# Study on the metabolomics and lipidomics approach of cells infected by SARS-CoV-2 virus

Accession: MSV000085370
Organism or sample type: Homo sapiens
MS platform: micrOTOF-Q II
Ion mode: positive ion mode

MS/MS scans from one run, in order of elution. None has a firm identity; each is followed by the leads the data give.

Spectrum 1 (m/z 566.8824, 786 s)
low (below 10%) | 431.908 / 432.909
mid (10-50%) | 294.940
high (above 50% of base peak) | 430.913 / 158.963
Reads as inorganic or metal-containing ion.

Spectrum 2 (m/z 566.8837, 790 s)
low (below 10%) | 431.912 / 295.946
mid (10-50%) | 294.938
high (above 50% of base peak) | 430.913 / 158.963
Reads as inorganic or metal-containing ion.

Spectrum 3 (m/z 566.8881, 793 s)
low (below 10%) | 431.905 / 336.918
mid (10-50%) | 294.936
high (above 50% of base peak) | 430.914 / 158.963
Reads as inorganic or metal-containing ion.

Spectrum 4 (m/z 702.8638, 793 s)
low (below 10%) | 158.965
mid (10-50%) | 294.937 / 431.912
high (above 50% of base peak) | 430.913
Probably not a sample metabolite as such: salt cluster ion, C10H10O20Na11+.

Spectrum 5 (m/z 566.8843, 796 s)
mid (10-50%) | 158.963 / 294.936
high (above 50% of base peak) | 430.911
Reads as inorganic or metal-containing ion.

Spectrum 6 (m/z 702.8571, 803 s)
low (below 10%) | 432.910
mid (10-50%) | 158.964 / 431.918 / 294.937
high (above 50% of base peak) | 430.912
Probably not a sample metabolite as such: salt cluster ion, C10H10O20Na11+.

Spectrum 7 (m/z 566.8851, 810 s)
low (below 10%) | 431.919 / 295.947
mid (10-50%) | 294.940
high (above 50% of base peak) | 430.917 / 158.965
Reads as inorganic or metal-containing ion.

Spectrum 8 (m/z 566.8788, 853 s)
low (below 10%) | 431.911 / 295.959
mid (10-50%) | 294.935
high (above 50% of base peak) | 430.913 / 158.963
Reads as inorganic or metal-containing ion.

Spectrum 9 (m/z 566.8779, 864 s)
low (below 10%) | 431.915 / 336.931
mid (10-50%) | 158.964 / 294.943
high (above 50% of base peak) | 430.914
Reads as inorganic or metal-containing ion.

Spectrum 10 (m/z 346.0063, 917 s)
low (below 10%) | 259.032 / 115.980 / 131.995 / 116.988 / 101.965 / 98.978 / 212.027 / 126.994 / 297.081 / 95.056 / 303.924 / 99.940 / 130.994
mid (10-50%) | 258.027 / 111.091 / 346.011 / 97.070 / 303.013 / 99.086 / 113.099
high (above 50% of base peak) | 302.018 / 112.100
Mass differences fit CO2 to 302.018. Fragments with one fitting formula: 111.091 C6H11N2+. Formula: undetermined. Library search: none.

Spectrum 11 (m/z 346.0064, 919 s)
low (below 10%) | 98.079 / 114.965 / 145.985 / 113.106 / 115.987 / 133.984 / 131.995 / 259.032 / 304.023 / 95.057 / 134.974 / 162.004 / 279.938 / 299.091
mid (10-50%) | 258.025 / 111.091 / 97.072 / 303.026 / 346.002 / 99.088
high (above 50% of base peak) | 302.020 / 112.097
Fragments with one fitting formula: 113.106 C6H13N2+, 111.091 C6H11N2+. Formula: undetermined. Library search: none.

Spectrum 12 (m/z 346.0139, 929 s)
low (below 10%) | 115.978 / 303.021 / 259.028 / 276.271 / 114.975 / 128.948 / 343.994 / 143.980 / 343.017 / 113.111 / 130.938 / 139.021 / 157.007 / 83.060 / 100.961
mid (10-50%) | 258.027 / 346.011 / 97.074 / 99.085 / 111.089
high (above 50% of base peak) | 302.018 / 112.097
Tentative composition C14H8ClF2N3NaO2+. Much of the strong signal is not assigned to this ion.
